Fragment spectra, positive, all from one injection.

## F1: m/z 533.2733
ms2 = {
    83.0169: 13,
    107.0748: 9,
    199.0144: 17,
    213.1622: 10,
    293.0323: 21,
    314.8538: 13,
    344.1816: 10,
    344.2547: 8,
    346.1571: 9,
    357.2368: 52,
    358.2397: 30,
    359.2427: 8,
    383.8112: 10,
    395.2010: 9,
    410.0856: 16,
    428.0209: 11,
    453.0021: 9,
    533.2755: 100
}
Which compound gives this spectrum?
Ion formula probably C27H42NaO9+. A better scan would help confirm this. Retention time: 3.5 min.

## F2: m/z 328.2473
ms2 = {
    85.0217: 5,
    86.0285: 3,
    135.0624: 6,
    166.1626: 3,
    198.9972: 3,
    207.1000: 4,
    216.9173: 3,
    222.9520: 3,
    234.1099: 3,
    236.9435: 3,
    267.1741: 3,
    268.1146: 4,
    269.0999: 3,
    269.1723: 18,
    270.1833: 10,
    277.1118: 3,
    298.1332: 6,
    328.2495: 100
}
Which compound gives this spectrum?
Ion formula C18H34NO4+; adduct and structure open. A better scan would help confirm this. Retention time: 3.5 min.

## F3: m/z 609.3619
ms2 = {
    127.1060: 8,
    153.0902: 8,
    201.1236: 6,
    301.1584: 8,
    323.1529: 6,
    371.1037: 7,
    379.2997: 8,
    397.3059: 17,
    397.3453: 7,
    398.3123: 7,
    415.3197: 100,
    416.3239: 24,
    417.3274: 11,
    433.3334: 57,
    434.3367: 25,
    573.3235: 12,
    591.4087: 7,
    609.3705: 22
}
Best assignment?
Ion formula probably C33H53O10+. Retention time: 3.5 min.
Peaks: m/z 433.3334 C27H45O4+; m/z 415.3197 C27H43O3+; m/z 397.3453 C28H45O+; m/z 397.3059 C27H41O2+; m/z 301.1584 C22H21O+; m/z 153.0902 C9H13O2+

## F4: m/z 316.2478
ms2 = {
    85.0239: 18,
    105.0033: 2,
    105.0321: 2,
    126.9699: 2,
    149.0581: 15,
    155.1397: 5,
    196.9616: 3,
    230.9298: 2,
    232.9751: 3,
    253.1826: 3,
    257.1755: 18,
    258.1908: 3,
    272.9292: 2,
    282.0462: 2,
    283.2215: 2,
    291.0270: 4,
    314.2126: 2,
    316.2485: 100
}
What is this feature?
Ion formula C17H34NO4+; adduct and structure open. Retention time: 3.6 min.

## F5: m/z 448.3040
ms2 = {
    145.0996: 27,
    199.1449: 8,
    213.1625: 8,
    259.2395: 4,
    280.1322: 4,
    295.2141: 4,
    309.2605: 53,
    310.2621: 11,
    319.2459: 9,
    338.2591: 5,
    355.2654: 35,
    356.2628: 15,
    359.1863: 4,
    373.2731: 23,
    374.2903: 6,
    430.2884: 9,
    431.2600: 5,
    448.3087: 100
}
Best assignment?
Ion formula C26H42NO5+; adduct and structure open. Retention time: 3.6 min.

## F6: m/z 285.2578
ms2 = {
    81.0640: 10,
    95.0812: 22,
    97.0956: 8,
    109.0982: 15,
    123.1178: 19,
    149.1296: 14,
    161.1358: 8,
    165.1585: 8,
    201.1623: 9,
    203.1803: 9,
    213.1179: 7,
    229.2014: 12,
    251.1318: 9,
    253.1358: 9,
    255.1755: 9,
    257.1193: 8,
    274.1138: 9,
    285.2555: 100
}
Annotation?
Ion formula probably C21H33+. A better scan would help confirm this. Retention time: 3.6 min.

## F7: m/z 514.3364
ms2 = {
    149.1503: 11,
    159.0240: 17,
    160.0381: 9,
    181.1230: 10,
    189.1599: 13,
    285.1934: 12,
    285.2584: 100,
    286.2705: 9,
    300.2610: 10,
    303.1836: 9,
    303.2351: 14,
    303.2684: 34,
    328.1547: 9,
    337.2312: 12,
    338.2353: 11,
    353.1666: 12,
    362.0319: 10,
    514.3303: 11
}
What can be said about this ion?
C27H48NO8+; most likely C27H44O8 as [M+NH4]+. No structure assigned. Retention time: 3.6 min.
Peaks: m/z 514.3303 precursor; m/z 303.2684 C21H35O+; m/z 286.2705 C17H36NO2+; m/z 285.2584 C21H33+; m/z 181.1230 C11H17O2+; m/z 160.0381 C9H6NO2+
Candidates for C27H44O8 [M+NH4]+, with the chance of each: Pregnanediol glucuronide, CC(O)C1CCC2C3CCC4CC(OC5OC(C(=O)O)C(O)C(O)C5O)CCC4(C)C3CCC12C: 0.46; CC1CC2CC(OC3OC(C(=O)O)C(O)C(O)C3O)CCC2(C)C2CCC3(C)C(CCC3(C)O)C12: 0.11; something else: 0.43

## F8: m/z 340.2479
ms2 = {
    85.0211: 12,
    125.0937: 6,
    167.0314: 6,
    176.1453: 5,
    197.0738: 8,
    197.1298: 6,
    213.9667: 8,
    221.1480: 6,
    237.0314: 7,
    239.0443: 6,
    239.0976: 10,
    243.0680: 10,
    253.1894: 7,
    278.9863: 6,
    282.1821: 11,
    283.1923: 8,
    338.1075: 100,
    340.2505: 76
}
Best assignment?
Ion formula probably C19H34NO4+. A better scan would help confirm this. Much of the strong signal is not assigned to this ion. Retention time: 3.6 min.

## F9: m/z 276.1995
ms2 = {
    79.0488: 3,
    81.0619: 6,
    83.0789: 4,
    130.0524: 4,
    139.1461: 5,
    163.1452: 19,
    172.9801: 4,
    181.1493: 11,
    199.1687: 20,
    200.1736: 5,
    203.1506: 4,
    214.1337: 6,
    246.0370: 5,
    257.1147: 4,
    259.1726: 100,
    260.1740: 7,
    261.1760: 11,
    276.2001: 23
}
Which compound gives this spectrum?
Losses from the precursor: NH3 to 259.1726. Ranked ion formulas (unconfirmed): C14H30NO2S+ (35% of fragment height). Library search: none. Retention time: 3.6 min.

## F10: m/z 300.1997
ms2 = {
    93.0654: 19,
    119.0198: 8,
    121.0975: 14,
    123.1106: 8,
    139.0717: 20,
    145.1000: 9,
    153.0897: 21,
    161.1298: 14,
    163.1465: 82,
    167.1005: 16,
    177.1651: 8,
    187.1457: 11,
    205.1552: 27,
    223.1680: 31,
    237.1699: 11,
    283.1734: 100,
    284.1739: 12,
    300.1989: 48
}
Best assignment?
Losses from the precursor: NH3 to 283.1734. Formula: undetermined. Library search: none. Retention time: 3.6 min.

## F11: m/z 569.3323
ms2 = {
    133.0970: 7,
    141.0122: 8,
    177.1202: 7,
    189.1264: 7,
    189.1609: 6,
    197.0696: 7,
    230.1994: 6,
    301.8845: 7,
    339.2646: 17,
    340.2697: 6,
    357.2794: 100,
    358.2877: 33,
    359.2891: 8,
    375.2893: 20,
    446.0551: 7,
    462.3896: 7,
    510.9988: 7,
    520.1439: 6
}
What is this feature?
[M+H]+ of C30H48O10; a weak lead is CC(CCC(=O)O)C1CCC2C3C(O)CC4CC(OC5OC(C(=O)O)C(O)C(O)C5O)CCC4(C)C3CCC12C or something close to it. Retention time: 3.7 min.
Peaks: m/z 375.2893 C24H39O3+; m/z 357.2794 C24H37O2+; m/z 339.2646 C24H35O+; m/z 189.1264 C13H17O+

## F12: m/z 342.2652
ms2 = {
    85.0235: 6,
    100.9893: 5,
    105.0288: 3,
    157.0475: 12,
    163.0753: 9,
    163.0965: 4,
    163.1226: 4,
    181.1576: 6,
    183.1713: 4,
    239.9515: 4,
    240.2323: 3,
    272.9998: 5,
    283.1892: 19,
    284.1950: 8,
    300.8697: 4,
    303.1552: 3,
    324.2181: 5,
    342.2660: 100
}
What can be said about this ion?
Ion formula probably C19H36NO4+. Retention time: 3.8 min.
Peaks: m/z 342.2660 precursor; m/z 283.1892 C16H27O4+ loss of C3H9N; m/z 240.2323 C15H30NO+; m/z 181.1576 C12H21O+; m/z 163.0965 C7H15O4+; m/z 163.0753 C10H11O2+; m/z 157.0475 C7H9O4+

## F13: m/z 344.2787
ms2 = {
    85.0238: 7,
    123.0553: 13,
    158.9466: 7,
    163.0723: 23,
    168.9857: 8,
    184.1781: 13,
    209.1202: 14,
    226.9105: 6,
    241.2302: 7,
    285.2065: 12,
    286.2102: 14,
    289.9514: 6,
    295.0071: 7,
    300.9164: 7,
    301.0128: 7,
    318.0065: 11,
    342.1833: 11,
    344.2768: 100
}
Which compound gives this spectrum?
Ion formula probably C19H38NO4+. Retention time: 4.0 min.

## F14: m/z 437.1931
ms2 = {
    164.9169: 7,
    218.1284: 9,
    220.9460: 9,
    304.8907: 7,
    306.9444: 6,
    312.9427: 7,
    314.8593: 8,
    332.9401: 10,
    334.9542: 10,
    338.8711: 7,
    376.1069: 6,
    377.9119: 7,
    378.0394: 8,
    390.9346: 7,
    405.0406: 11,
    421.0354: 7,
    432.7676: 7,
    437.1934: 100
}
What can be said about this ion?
Ion formula probably C24H30NaO6+. Another ion of the same compound would help confirm this. Retention time: 4.0 min.

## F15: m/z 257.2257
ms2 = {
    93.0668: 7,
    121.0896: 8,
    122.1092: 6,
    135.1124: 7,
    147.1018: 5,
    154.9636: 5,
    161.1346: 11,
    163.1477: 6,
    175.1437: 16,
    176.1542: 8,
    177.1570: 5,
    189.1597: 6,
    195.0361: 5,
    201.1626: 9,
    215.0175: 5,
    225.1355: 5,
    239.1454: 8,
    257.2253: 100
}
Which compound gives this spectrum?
Ion formula probably C19H29+. A better scan would help confirm this. Retention time: 4.2 min.

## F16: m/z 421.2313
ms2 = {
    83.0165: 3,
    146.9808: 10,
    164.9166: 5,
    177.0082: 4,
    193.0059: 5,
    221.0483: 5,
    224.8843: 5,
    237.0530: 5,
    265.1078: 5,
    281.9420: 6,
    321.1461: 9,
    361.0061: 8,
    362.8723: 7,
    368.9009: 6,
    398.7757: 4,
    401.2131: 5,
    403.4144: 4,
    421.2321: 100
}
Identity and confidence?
[M+Na]+ of C18H39O7P; best candidate, uncertain: Tri(butoxyethyl)phosphate, CCCCOCCOP(=O)(OCCOCCCC)OCCOCCCC. Retention time: 4.6 min.

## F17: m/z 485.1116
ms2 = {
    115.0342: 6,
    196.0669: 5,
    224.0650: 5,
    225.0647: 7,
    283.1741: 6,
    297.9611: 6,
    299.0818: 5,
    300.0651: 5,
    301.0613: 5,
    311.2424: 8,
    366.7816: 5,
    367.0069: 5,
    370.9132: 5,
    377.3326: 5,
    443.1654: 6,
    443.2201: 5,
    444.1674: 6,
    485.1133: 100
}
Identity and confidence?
Ion formula probably C23H21F3N2NaO3S+. Another ion of the same compound would help confirm this. Retention time: 5.1 min.

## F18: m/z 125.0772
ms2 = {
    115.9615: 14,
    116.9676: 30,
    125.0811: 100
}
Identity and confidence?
Reads as inorganic or metal-containing ion. A better scan would help confirm this. Retention time: 5.4 min.

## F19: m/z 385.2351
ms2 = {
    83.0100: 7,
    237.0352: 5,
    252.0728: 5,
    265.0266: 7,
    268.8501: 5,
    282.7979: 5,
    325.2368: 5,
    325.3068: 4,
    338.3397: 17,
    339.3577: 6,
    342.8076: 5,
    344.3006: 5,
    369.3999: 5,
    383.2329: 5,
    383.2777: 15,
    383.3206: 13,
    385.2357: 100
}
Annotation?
Ion formula C22H34NaO4+; adduct and structure open. Another ion of the same compound would help confirm this. Retention time: 5.6 min.

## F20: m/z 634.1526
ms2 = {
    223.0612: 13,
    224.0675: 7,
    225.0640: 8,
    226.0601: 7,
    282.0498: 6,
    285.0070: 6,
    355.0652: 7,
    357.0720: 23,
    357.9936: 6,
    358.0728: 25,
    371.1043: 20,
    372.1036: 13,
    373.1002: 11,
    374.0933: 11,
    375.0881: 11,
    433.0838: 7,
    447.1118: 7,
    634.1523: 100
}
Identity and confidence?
Ion formula probably C27H30NaO16+. The selected precursor is its M+1 isotope peak. Retention time: 5.7 min.

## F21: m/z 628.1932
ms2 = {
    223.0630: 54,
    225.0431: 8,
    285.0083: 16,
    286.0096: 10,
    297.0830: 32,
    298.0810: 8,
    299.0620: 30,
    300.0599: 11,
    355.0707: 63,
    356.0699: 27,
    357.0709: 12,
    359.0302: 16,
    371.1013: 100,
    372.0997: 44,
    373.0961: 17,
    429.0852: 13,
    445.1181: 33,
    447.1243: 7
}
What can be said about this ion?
Reads as siloxane background ion. Retention time: 5.7 min.

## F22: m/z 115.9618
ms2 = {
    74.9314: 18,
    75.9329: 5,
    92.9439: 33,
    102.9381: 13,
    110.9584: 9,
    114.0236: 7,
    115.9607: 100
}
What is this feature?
Reads as inorganic or metal-containing ion. Retention time: 5.9 min.

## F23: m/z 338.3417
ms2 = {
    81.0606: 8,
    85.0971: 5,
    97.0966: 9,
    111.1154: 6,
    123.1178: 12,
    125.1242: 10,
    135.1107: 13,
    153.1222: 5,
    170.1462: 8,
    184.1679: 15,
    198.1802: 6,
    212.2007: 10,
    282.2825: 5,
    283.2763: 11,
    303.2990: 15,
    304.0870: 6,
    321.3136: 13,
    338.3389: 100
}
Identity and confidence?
Ion formula probably C22H44NO+. Retention time: 5.9 min.

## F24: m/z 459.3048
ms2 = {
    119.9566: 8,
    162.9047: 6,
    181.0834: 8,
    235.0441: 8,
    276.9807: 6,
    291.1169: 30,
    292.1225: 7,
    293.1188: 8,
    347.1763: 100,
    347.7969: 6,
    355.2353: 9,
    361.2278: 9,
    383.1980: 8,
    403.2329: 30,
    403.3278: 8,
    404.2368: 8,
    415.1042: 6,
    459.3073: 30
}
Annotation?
C28H44O3P+; most likely C28H43O3P as [M+H]+. No structure assigned. A better scan would help confirm this. Retention time: 6.0 min.
Peaks: m/z 355.2353 C20H36O3P+; m/z 347.1763 C20H28O3P+
Candidates for C28H43O3P [M+H]+, with the chance of each: bis(2,4-ditert-butylphenyl) hydrogen phosphite, CC(C)(C)c1ccc(OP(O)Oc2ccc(C(C)(C)C)cc2C(C)(C)C)c(C(C)(C)C)c1: 0.48; bis(2,6-ditert-butylphenyl) hydrogen phosphite, CC(C)(C)c1cccc(C(C)(C)C)c1OP(O)Oc1c(C(C)(C)C)cccc1C(C)(C)C: 0.03; something else: 0.49

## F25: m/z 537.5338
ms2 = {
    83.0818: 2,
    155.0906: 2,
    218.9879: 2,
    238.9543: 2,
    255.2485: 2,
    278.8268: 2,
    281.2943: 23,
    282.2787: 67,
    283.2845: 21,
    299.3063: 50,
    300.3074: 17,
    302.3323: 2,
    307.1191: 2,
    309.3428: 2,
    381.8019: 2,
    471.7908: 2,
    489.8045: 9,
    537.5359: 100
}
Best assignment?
[M+H]+ of C34H68N2O2; a weak lead is N-[2-(hexadecanoylamino)ethyl]hexadecanamide, CCCCCCCCCCCCCCCC(=O)NCCNC(=O)CCCCCCCCCCCCCCC or something close to it. Likely class: Fatty Acyls. A better scan would help confirm this. Retention time: 6.0 min.
Peaks: m/z 537.5359 precursor; m/z 299.3063 C18H39N2O+; m/z 282.2787 C18H36NO+; m/z 281.2943 C18H37N2+
Candidates for C34H68N2O2 [M+H]+, with the chance of each: N-[2-(hexadecanoylamino)ethyl]hexadecanamide, CCCCCCCCCCCCCCCC(=O)NCCNC(=O)CCCCCCCCCCCCCCC: 0.62; something else: 0.38

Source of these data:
Organism or sample type: Homo sapiens
Acquired on: maXis
Clinical group: healthy
Material: urine
Project: DrugMetabolism
